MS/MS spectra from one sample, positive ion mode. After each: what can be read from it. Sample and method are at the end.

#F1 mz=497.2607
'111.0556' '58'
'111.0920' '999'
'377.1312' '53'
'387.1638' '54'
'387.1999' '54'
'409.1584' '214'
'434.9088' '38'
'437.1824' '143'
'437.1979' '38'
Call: Small ions: 111.0920 C6H11N2+, 111.0556 C5H7N2O+. Formula: undetermined. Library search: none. RT = 33 s

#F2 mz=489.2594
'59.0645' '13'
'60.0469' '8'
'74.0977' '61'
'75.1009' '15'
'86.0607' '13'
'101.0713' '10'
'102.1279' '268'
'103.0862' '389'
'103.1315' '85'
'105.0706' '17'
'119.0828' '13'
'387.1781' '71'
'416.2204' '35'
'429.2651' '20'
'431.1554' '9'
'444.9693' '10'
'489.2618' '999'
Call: Small ions: 103.0862 C4H11N2O+, 102.1279 C6H16N+. Candidate ion formulas, none certain: C26H37N2O7+, score 0.12. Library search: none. RT = 35 s

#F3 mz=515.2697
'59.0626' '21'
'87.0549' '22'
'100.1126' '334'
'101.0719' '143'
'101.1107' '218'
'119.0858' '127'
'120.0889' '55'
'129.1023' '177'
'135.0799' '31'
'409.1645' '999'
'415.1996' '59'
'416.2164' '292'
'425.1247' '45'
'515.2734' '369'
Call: Small ions: 129.1023 C6H13N2O+, 119.0858 C9H11+, 100.1126 C6H14N+. Formula: undetermined. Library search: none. RT = 38 s

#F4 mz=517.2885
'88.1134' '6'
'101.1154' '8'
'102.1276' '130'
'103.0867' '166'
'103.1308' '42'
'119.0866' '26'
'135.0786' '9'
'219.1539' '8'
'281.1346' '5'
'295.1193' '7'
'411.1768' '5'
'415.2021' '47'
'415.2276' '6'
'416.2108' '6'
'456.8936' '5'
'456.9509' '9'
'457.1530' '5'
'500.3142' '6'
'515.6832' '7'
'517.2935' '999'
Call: Small ions: 103.0867 C4H11N2O+, 102.1276 C6H16N+. Formula: undetermined. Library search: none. RT = 40 s

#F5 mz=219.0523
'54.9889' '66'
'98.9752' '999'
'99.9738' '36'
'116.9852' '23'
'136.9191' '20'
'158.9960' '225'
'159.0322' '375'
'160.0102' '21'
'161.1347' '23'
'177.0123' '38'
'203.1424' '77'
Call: Reads as metal adduct ion. (p = 0.60). RT = 55 s

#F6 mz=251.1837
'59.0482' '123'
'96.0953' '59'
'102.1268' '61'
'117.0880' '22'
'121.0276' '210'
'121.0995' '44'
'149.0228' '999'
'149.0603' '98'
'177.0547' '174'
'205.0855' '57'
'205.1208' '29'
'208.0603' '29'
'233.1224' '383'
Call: Ion formula probably C12H27O5+. This spectrum alone may not be enough to confirm it. Some main peaks are unassigned, so the spectrum may be mixed. RT = 57 s

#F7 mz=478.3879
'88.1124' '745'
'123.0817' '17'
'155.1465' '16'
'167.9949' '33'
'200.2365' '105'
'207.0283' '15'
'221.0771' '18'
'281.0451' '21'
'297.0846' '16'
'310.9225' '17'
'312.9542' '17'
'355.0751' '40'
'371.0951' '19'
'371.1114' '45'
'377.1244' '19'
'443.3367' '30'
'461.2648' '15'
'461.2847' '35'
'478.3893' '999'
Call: Small ions: 88.1124 C5H14N+. Candidate ion formulas, none certain: C29H52NO4+, score 0.25. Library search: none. RT = 95 s

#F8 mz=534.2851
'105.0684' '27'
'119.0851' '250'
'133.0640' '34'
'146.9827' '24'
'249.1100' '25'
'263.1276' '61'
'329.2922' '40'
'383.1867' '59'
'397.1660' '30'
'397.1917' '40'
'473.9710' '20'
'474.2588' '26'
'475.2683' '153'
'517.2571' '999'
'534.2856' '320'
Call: Losses from the precursor: NH3 to 517.2571. Small ions: 119.0851 C9H11+. Formula: undetermined. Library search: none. RT = 112 s

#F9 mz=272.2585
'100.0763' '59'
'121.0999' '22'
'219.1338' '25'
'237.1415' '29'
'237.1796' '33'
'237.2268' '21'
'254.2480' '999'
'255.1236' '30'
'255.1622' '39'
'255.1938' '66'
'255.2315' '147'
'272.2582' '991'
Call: Losses from the precursor: NH3 to 255.2315, H2O to 254.2480. Ion formula probably C16H34NO2+. This spectrum alone may not be enough to confirm it. (p = 0.68). RT = 114 s

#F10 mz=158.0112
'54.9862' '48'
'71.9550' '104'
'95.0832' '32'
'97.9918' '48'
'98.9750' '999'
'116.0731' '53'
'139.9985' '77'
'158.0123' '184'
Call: Reads as calcium adduct ion (CaC2H6N4O2+). (p = 0.59). RT = 136 s

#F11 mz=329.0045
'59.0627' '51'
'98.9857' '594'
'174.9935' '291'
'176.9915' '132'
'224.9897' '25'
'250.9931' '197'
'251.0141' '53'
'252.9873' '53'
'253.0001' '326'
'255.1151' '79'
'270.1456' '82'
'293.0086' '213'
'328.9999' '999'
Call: C10H14KN2O4S2+; most likely C10H14N2O4S2 as [M+K]+. No structure assigned. RT = 137 s

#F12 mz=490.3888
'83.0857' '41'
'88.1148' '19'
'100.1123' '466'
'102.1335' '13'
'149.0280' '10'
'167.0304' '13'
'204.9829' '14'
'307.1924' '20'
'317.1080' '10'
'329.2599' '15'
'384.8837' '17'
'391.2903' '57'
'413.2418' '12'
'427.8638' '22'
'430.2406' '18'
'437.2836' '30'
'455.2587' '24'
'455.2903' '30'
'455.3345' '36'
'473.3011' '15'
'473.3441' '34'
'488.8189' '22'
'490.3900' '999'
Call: Small ions: 100.1123 C6H14N+, 83.0857 C6H11+. Formula: undetermined. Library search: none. RT = 168 s

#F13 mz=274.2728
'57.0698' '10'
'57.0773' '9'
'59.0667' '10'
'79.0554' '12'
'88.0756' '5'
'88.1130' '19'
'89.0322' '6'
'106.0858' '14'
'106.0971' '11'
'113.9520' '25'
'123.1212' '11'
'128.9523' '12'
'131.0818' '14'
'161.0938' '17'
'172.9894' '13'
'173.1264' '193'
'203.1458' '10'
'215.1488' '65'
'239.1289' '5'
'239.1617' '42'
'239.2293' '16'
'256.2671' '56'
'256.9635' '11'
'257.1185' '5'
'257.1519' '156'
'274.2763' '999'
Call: Small ions: 106.0858 C4H12NO2+, 57.0698 C4H9+. Formula: undetermined. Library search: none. RT = 169 s

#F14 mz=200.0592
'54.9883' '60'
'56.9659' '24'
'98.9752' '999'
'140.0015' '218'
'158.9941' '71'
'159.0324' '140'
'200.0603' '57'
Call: Reads as calcium adduct ion (CaC7H14NO3+). (p = 0.58). RT = 211 s

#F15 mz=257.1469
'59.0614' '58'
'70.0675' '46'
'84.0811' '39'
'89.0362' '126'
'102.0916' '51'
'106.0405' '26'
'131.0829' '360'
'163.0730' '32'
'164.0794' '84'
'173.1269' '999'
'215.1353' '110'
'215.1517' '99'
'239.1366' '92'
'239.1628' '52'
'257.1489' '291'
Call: Losses from the precursor: C2H2O to 215.1353. Small ions: 102.0916 C5H12NO+. Formula: undetermined. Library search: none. RT = 292 s

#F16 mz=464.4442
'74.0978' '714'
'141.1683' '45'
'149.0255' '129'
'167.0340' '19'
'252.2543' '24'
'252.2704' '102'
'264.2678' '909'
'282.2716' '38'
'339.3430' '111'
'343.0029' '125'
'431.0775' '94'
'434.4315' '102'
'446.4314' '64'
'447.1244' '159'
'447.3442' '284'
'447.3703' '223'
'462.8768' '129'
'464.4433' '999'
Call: Losses from the precursor: CH2O to 434.4315. Ion formula probably C30H58NO2+. This ion alone may not settle the call. RT = 332 s

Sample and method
Run type: standard
Method: positive mode QTOF
Material: lipid standards
Study: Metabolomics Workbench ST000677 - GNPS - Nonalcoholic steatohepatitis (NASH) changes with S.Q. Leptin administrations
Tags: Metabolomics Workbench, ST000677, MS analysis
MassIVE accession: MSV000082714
